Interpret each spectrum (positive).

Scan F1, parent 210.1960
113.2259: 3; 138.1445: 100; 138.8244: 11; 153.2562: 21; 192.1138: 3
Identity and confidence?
The ion is C12H24N3+. This scan alone may not settle the call. Some main peaks are unassigned, so the spectrum may be mixed. It comes off at 3614 s.

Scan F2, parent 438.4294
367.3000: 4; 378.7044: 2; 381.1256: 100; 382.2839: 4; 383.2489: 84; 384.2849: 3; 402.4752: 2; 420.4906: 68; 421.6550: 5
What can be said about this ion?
Ion formula probably C28H56NO2+. This scan alone may not settle the call. Some main peaks are unassigned, so the spectrum may be mixed. It comes off at 3614 s.

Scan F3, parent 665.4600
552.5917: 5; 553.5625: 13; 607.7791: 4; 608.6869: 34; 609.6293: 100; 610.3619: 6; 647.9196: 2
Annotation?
Ion formula probably C42H64O4P+. The selected precursor is its M+2 isotope peak. It comes off at 3617 s.

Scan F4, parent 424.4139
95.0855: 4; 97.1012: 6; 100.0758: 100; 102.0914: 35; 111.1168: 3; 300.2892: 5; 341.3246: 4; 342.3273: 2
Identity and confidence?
C27H54NO2+; most likely C27H53NO2 as [M+H]+. No structure assigned. (p = 0.76). It comes off at 3622 s.
Annotated peaks: m/z 300.2892 C18H38NO2+ (loss of C9H16) | m/z 102.0914 C5H12NO+ | m/z 100.0758 C5H10NO+ | m/z 97.1012 C7H13+

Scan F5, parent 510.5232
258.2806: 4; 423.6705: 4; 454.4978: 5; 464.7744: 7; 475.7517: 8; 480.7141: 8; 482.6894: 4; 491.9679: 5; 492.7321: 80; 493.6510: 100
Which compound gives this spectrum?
The ion is C33H68NO2+. This scan alone may not settle the call. It comes off at 3624 s.

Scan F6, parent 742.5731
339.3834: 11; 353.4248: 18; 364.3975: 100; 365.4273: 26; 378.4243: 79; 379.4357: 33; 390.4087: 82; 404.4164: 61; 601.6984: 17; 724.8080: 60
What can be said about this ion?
Ion formula probably C42H81NO7P+. Some main peaks are unassigned, so the spectrum may be mixed. It comes off at 3626 s.

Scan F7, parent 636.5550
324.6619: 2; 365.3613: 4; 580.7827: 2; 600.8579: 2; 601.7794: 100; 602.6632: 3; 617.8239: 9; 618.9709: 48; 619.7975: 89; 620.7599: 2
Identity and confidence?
The ion is C39H74NO5+. This scan alone may not settle the call. Some main peaks are unassigned, so the spectrum may be mixed. It comes off at 3627 s.

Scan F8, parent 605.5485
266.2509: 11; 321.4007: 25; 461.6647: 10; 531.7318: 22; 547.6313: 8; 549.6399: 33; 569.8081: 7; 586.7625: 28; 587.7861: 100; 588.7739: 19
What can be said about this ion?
The ion is C39H73O4+. This scan alone may not settle the call. It comes off at 3629 s.

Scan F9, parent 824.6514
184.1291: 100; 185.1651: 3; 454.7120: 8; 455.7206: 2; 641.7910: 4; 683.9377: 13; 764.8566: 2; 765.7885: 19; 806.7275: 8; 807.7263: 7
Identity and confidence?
Ion formula probably C48H91NO7P+. Some main peaks are unassigned, so the spectrum may be mixed. It comes off at 3630 s.

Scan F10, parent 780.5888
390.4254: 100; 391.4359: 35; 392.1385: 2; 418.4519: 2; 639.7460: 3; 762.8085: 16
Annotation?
Ion formula probably C45H83NO7P+. This scan alone may not settle the call. It comes off at 3632 s.

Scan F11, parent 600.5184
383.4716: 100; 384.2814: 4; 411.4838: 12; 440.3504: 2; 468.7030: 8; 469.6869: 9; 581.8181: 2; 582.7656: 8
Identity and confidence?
The ion is C35H70NO6+. This scan alone may not settle the call. It comes off at 3632 s.

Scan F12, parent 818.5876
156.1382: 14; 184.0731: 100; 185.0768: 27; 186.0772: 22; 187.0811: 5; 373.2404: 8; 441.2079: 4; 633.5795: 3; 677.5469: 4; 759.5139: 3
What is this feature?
Tentatively the lipid PC 36:2;O2 (C44H84NO10P, [M+H]+). The call may need more than this one scan. (p = 0.56). It comes off at 3635 s.
Annotated peaks: m/z 677.5469 C38H78O7P+ (loss of C6H7NO3) | m/z 184.0731 C5H15NO4P+ | m/z 156.1382 C9H18NO+

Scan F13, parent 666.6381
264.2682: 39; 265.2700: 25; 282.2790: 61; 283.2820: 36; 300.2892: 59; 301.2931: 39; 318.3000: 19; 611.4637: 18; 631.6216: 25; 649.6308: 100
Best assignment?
The ion is C42H84NO4+. It comes off at 3641 s.

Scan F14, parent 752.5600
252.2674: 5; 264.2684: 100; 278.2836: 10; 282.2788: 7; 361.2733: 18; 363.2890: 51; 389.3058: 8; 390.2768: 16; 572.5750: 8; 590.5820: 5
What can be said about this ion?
Ion formula probably C43H79NO7P+. (p = 0.51). It comes off at 3643 s.
Annotated peaks: m/z 572.5750 C39H74NO+ (loss of C4H5O6P) | m/z 389.3058 C25H41O3+ | m/z 363.2890 C23H39O3+ | m/z 361.2733 C23H37O3+ | m/z 282.2788 C18H36NO+ | m/z 278.2836 C19H36N+ | m/z 264.2684 C18H34N+ | m/z 252.2674 C17H34N+

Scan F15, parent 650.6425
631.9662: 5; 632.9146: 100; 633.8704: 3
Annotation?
The ion is C42H84NO3+. This scan alone may not settle the call. Some main peaks are unassigned, so the spectrum may be mixed. It comes off at 3644 s.

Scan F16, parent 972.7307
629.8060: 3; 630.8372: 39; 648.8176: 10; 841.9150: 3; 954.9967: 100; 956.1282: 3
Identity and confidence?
Ion formula probably C54H102NO13+. This scan alone may not settle the call. Some main peaks are unassigned, so the spectrum may be mixed. It comes off at 3644 s.

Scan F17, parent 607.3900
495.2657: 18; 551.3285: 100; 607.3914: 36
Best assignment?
C38H56O4P+; most likely C38H55O4P as [M+H]+. No structure assigned. This scan alone may not settle the call. (p = 0.75). It comes off at 3652 s.
Structure candidates for C38H55O4P [M+H]+, most likely first: CC(C)(C)c1ccc(OP(=O)(Oc2ccc(C(C)(C)C)cc2C(C)(C)C)Oc2ccc(C(C)(C)C)cc2C(C)(C)C)cc1 (in silico), p=11% | (2-tert-butylphenyl) bis(2,4-ditert-butylphenyl) phosphate, CC(C)(C)c1ccc(OP(=O)(Oc2ccccc2C(C)(C)C)Oc2ccc(C(C)(C)C)cc2C(C)(C)C)c(C(C)(C)C)c1, p=5% | something else, p=84%
Annotated peaks: m/z 607.3914 C38H56O4P+ precursor | m/z 551.3285 C34H48O4P+ (loss of C4H8) | m/z 495.2657 C30H40O4P+ (loss of C8H16)

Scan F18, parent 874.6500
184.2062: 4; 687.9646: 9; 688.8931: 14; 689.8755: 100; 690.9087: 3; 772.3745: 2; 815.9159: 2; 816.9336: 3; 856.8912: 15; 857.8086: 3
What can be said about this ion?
Ion formula probably C48H93NO10P+. This scan alone may not settle the call. Some main peaks are unassigned, so the spectrum may be mixed. It comes off at 3653 s.

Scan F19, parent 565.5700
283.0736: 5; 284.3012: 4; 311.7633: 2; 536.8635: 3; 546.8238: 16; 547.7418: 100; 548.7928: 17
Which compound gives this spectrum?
Reads as inorganic or metal-containing ion. This scan alone may not settle the call. (p = 0.64). It comes off at 3654 s.

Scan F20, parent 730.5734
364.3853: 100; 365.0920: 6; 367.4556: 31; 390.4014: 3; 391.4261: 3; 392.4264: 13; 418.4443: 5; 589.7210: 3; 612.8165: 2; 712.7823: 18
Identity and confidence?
Ion formula probably C41H81NO7P+. This scan alone may not settle the call. Some main peaks are unassigned, so the spectrum may be mixed. It comes off at 3657 s.

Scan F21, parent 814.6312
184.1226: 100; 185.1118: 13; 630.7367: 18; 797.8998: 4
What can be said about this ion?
Ion formula probably C46H89NO8P+. This scan alone may not settle the call. Some main peaks are unassigned, so the spectrum may be mixed. It comes off at 3664 s.

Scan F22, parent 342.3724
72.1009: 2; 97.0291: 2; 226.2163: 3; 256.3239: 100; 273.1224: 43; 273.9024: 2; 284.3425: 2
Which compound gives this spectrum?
The ion is C22H48NO+. This scan alone may not settle the call. Some main peaks are unassigned, so the spectrum may be mixed. It comes off at 3666 s.

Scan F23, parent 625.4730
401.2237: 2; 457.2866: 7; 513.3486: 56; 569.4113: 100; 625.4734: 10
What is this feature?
Precursor loses C4H8 to 569.4113. Candidate ion formulas, none certain: C40H66O3P+ 0.12; C47H61+ 0.08. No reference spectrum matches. It comes off at 3667 s.

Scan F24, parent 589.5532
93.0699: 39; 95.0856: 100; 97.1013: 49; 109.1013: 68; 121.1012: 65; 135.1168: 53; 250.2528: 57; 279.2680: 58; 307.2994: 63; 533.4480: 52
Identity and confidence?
C39H73O3+; most likely C39H72O3 as [M+H]+. No structure assigned. (p = 0.87). It comes off at 3668 s.
Annotated peaks: m/z 307.2994 C21H39O+ | m/z 279.2680 C19H35O+ | m/z 135.1168 C10H15+ | m/z 121.1012 C9H13+ | m/z 109.1013 C8H13+ | m/z 97.1013 C7H13+ | m/z 95.0856 C7H11+ | m/z 93.0699 C7H9+

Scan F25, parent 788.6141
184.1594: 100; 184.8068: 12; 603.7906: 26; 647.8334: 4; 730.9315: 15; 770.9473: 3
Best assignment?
Ion formula probably C44H87NO8P+. This scan alone may not settle the call. Some main peaks are unassigned, so the spectrum may be mixed. It comes off at 3669 s.

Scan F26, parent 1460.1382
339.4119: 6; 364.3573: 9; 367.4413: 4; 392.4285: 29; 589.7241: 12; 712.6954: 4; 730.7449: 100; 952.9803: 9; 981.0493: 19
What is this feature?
Ion formula probably C82H161N2O14P2+. This ion alone may not settle the call. Some main peaks are unassigned, so the spectrum may be mixed. It comes off at 3670 s.

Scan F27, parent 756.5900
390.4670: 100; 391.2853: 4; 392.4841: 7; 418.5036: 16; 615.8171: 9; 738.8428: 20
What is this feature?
The ion is C43H83NO7P+. This scan alone may not settle the call. Some main peaks are unassigned, so the spectrum may be mixed. It comes off at 3672 s.

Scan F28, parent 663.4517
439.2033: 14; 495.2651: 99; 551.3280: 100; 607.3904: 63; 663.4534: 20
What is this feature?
[M+H]+ of C42H63O4P, probably Tris(2,4-di-tert-butylphenyl)phosphate, CC(C)(C)c1ccc(OP(=O)(Oc2ccc(C(C)(C)C)cc2C(C)(C)C)Oc2ccc(C(C)(C)C)cc2C(C)(C)C)c(C(C)(C)C)c1. Likely class: Organic phosphoric acids and derivatives. (p = 0.80). It comes off at 3672 s.
Structure candidates for C42H63O4P [M+H]+, most likely first: Tris(2,4-di-tert-butylphenyl)phosphate, CC(C)(C)c1ccc(OP(=O)(Oc2ccc(C(C)(C)C)cc2C(C)(C)C)Oc2ccc(C(C)(C)C)cc2C(C)(C)C)c(C(C)(C)C)c1, p=80% | tris(3,5-ditert-butylphenyl) phosphate, CC(C)(C)c1cc(OP(=O)(Oc2cc(C(C)(C)C)cc(C(C)(C)C)c2)Oc2cc(C(C)(C)C)cc(C(C)(C)C)c2)cc(C(C)(C)C)c1, p=4% | something else, p=16%
Annotated peaks: m/z 663.4534 C42H64O4P+ precursor | m/z 607.3904 C38H56O4P+ (loss of C4H8) | m/z 551.3280 C34H48O4P+ (loss of C8H16) | m/z 495.2651 C30H40O4P+ (loss of C12H24) | m/z 439.2033 C26H32O4P+

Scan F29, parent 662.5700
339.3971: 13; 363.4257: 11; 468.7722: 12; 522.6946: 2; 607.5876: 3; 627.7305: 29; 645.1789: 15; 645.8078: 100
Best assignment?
The ion is C41H76NO5+. This scan alone may not settle the call. Some main peaks are unassigned, so the spectrum may be mixed. It comes off at 3682 s.

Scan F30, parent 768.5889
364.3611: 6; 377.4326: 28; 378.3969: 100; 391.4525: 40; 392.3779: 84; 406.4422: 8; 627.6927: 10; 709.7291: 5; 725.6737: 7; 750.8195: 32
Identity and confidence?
Ion formula probably C44H83NO7P+. Some main peaks are unassigned, so the spectrum may be mixed. It comes off at 3689 s.

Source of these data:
Species: Homo sapiens
Mass spectrometer: LTQ Orbitrap Velos
This injection: time: 24 h; treatment: mock infection; method: lipidomics LC-MS/MS positive mode, HSS T3 column, LTQ Orbitrap Velos; material: primary human airway epithelial cells
Study: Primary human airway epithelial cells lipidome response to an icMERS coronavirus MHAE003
